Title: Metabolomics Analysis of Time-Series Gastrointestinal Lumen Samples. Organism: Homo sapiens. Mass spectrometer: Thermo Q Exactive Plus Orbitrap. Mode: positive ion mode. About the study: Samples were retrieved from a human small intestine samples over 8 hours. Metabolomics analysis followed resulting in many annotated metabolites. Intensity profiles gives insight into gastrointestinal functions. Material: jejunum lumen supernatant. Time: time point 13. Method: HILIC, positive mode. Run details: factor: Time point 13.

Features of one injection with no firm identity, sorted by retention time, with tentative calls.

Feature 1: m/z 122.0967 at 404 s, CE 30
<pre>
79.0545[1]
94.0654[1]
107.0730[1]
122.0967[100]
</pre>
Likely formula C8H11N ([M+H]+, ion C8H12N+).
Ranked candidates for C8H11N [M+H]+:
- 5-Ethyl-2-methylpyridine, CCc1ccc(C)nc1 (37%)
- 2-Ethylaniline, CCc1ccccc1N (7%)
- 2,4,6-Trimethylpyridine, Cc1cc(C)nc(C)c1 (7%)
- something else (49%)
Peak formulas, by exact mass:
- 79.0545: C6H7+ loss of C2H5N
- 94.0654: C6H8N+ loss of C2H4
- 107.0730: C7H9N+•
- 122.0967: precursor

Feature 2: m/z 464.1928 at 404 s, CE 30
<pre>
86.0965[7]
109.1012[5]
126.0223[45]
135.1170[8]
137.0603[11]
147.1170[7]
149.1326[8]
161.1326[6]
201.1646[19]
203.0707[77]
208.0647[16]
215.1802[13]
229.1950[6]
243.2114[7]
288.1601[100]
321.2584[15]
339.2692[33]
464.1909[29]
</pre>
Likely formula C23H29NO9 ([M+H]+, ion C23H30NO9+). Class: Organooxygen compounds. A better scan would help confirm this.
Ranked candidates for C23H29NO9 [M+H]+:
- COc1cc(C=CC=CC(=O)N2CCCCC2)ccc1OC1OC(C(=O)O)C(O)C(O)C1O (in silico) (19%)
- COc1ccc(C=CC=CC(=O)N2CCCCC2)cc1OC1OC(C(=O)O)C(O)C(O)C1O (in silico) (3%)
- something else (78%)
Peak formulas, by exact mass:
- 86.0965: C5H12N+
- 109.1012: C8H13+
- 135.1170: C10H15+
- 137.0603: C8H9O2+
- 147.1170: C11H15+
- 149.1326: C11H17+
- 161.1326: C12H17+
- 201.1646: C15H21+
- 203.0707: C12H11O3+
- 215.1802: C16H23+
- 229.1950: C17H25+
- 243.2114: C18H27+
- 288.1601: C17H22NO3+
- 464.1909: precursor

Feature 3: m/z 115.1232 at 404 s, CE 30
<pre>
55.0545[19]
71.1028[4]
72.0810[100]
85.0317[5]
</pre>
Likely formula C6H14N2 ([M+H]+, ion C6H15N2+).
Ranked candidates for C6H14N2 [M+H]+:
- 2,4,5-trimethylimidazolidine, CC1NC(C)C(C)N1 (4%)
- 2-methyl-1,3-diazepane, CC1NCCCCN1 (4%)
- N'-ethenylbutane-1,4-diamine, C=CNCCCCN (4%)
- 2-(aziridin-1-yl)-2-methylpropan-1-amine, CC(C)(CN)N1CC1 (3%)
- something else (85%)
Peak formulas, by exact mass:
- 55.0545: C4H7+ loss of C2H8N2
- 72.0810: C4H10N+ loss of C2H5N
